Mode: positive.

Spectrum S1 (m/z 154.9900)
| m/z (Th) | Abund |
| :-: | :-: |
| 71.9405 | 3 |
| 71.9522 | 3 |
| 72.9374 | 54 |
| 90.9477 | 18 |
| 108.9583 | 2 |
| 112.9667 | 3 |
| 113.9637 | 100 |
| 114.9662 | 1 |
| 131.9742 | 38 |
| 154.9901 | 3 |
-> Likely inorganic or metal-containing ion. Confidence 0.80. RT 6.3 min.

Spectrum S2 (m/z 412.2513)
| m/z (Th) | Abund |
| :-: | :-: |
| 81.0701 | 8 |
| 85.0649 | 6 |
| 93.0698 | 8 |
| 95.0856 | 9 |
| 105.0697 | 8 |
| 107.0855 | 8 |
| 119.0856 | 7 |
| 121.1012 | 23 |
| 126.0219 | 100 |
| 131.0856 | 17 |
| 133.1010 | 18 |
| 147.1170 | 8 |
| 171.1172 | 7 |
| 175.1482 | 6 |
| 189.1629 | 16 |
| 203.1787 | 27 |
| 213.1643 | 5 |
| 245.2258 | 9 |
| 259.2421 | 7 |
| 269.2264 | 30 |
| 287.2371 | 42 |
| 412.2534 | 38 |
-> Tentatively the lipid FA 20:4 amide of taurine (C22H37NO4S, [M+H]+). Confidence 0.66. RT 6.3 min.
Assigned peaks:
412.2534: C22H38NO4S+ (precursor)
287.2371: C20H31O+
269.2264: C20H29+
259.2421: C19H31+
245.2258: C18H29+
213.1643: C16H21+
203.1787: C15H23+
189.1629: C14H21+
175.1482: C13H19+
171.1172: C13H15+
147.1170: C11H15+
133.1010: C10H13+
131.0856: C10H11+
126.0219: C2H8NO3S+
121.1012: C9H13+
119.0856: C9H11+
107.0855: C8H11+
105.0697: C8H9+
95.0856: C7H11+
93.0698: C7H9+
85.0649: C5H9O+
81.0701: C6H9+

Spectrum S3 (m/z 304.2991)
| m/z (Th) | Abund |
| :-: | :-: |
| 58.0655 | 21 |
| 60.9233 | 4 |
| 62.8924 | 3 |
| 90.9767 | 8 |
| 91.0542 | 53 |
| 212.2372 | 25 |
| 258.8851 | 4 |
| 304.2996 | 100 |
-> Likely Benzododecinium, CCCCCCCCCCCC[N+](C)(C)Cc1ccccc1 or a close isomer (C21H38N, [M]+). Likely class: Benzene and substituted derivatives. Confidence 0.75. RT 6.3 min.
Assigned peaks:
304.2996: C21H38N+ (precursor)
212.2372: C14H30N+ (loss of C7H8)
91.0542: C7H7+
58.0655: C3H8N+
Structure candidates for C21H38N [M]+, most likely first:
Benzododecinium, CCCCCCCCCCCC[N+](C)(C)Cc1ccccc1: 0.75
none of these: 0.25

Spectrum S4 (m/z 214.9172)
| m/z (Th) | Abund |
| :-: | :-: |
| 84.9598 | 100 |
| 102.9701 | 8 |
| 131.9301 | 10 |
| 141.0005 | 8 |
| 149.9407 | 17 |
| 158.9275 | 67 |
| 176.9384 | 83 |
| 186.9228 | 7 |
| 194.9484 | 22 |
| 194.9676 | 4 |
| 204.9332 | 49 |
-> Likely inorganic or metal-containing ion. Confidence 0.80. RT 6.3 min.

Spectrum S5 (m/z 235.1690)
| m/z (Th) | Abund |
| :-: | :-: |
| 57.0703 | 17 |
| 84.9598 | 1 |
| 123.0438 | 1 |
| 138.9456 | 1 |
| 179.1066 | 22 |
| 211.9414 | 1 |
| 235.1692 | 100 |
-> [M+H]+ of C15H22O2, probably 3,5-Ditert-butyl-4-hydroxybenzaldehyde, CC(C)(C)c1cc(C=O)cc(C(C)(C)C)c1O. Confidence 0.88. RT 6.3 min.
Assigned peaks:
235.1692: C15H23O2+ (precursor)
179.1066: C11H15O2+ (loss of C4H8)
57.0703: C4H9+
Structure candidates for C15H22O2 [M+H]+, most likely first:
3,5-Ditert-butyl-4-hydroxybenzaldehyde, CC(C)(C)c1cc(C=O)cc(C(C)(C)C)c1O: 0.88
3,5-Di-tert-butylsalicylaldehyde, CC(C)(C)c1cc(C=O)c(O)c(C(C)(C)C)c1: 0.06
none of these: 0.06

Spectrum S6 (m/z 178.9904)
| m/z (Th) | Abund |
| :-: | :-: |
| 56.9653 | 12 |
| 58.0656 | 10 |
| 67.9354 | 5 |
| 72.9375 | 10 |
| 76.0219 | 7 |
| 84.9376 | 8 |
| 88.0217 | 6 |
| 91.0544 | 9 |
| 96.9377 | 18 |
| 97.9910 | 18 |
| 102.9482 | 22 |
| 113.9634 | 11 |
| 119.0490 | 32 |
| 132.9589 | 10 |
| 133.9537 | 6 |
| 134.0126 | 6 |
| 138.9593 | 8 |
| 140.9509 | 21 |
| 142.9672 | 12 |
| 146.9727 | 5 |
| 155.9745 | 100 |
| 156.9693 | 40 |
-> Likely inorganic or metal-containing ion. Confidence 0.80. RT 6.4 min.

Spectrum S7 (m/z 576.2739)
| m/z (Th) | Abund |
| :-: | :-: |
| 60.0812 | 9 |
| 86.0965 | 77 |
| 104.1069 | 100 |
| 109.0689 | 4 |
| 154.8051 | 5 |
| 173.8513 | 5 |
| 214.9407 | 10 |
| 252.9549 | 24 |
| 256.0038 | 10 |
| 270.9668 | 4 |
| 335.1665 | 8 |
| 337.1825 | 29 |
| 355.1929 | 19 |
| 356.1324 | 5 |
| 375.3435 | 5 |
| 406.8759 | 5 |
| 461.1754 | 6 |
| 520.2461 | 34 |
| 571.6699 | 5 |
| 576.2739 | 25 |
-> Fragments with one fitting formula: 104.1069 C5H14NO+, 86.0965 C5H12N+, 60.0812 C3H10N+. RT 6.4 min.

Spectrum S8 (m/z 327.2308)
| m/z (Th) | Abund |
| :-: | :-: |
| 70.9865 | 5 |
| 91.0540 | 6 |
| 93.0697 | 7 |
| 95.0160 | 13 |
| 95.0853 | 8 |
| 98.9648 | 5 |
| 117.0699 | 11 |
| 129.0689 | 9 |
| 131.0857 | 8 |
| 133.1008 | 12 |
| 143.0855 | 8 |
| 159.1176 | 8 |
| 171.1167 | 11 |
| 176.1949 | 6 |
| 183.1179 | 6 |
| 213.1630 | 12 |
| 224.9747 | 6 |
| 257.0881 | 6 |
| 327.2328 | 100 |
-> Tentative composition C22H31O2+. Confidence 0.64. RT 6.4 min.
Assigned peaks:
327.2328: C22H31O2+ (precursor)
213.1630: C16H21+
171.1167: C13H15+
159.1176: C12H15+
143.0855: C11H11+
133.1008: C10H13+
131.0857: C10H11+
129.0689: C10H9+
117.0699: C9H9+
95.0853: C7H11+
93.0697: C7H9+
91.0540: C7H7+
Structure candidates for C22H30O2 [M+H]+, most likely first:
3b-Hydroxydesogestrel, C#CC1(O)CCC2C3CCC4=CC(O)CCC4C3C(=C)CC21CC: 0.13
C=CCCC1CC2=CC(=O)CCC2C2CCC3(C)C(=CCC3O)C12: 0.03
none of these: 0.84

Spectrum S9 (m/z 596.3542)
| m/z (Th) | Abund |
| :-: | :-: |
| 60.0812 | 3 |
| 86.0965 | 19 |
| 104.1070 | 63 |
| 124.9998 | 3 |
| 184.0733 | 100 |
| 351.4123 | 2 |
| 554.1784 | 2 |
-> Probably PC 20:1;O2, C28H54NO10P, as [M+H]+. Confidence 0.81. RT 6.4 min.
Assigned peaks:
184.0733: C5H15NO4P+
104.1070: C5H14NO+
86.0965: C5H12N+

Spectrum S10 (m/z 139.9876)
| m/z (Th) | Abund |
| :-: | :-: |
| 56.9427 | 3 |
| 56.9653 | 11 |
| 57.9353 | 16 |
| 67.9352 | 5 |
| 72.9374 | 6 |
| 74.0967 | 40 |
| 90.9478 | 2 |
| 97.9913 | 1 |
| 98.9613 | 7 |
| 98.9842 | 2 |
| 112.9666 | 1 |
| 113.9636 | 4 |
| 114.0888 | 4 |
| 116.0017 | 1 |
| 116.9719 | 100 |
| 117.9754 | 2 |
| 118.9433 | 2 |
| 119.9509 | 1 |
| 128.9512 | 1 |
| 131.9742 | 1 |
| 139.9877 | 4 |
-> Likely inorganic or metal-containing ion. Confidence 0.80. RT 6.4 min.

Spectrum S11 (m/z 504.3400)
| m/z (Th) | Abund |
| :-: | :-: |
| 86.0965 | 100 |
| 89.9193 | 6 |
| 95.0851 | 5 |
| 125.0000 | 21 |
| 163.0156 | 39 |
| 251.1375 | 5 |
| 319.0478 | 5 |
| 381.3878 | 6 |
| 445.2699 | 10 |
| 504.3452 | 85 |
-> Tentatively the lipid LPC O-16:0 (C24H52NO6P, [M+Na]+). A better scan would help confirm this. Confidence 0.51. RT 6.4 min.
Assigned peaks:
504.3452: C24H52NNaO6P+ (precursor)
445.2699: C21H43NaO6P+ (loss of C3H9N)
95.0851: C7H11+
86.0965: C5H12N+

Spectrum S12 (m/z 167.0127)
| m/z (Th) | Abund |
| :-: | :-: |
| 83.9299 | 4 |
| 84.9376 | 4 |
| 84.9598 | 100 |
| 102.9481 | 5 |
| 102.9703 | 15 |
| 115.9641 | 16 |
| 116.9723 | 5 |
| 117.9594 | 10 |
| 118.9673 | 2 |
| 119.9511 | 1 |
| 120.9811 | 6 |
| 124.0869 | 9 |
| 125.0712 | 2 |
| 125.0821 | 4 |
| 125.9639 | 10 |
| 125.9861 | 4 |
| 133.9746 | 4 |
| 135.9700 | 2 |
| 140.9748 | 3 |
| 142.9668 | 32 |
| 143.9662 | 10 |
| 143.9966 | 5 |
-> Likely inorganic or metal-containing ion. Confidence 0.80. RT 6.5 min.

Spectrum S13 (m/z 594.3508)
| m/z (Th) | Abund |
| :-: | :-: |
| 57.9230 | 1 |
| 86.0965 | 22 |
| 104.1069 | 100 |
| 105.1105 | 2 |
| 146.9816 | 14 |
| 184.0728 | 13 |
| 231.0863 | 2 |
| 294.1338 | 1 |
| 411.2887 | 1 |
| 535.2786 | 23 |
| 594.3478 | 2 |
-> Tentatively the lipid LPC 22:4 (C30H54NO7P, [M+Na]+). Confidence 0.62. RT 6.5 min.
Assigned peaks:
594.3478: C30H54NNaO7P+ (precursor)
535.2786: C27H45NaO7P+ (loss of C3H9N)
146.9816: C2H5NaO4P+
104.1069: C5H14NO+
86.0965: C5H12N+

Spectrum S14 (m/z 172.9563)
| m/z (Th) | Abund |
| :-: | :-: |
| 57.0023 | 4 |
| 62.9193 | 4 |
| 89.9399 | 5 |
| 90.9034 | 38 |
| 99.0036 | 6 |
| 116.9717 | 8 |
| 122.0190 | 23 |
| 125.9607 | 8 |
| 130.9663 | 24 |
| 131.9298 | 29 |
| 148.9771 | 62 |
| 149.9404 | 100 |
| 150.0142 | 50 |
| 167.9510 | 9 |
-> Likely inorganic or metal-containing ion. Confidence 0.80. RT 6.5 min.

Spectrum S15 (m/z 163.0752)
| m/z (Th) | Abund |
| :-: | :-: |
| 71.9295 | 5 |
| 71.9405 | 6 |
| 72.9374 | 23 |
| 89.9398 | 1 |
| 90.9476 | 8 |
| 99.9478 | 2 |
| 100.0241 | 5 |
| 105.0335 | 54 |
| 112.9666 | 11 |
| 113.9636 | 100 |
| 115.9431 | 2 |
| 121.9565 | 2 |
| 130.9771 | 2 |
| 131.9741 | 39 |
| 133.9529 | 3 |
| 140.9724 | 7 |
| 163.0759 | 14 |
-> Composition C10H11O2+; not identified further. Some main peaks are unassigned, so the spectrum may be mixed. RT 6.6 min.

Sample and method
Organism: Mus musculus
Acquired on: Q Exactive
Preparation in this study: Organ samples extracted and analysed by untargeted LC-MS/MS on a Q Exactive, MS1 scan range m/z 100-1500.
Sex: female
Material: brain
Study: ABX 3D Mouse Plates 22-28
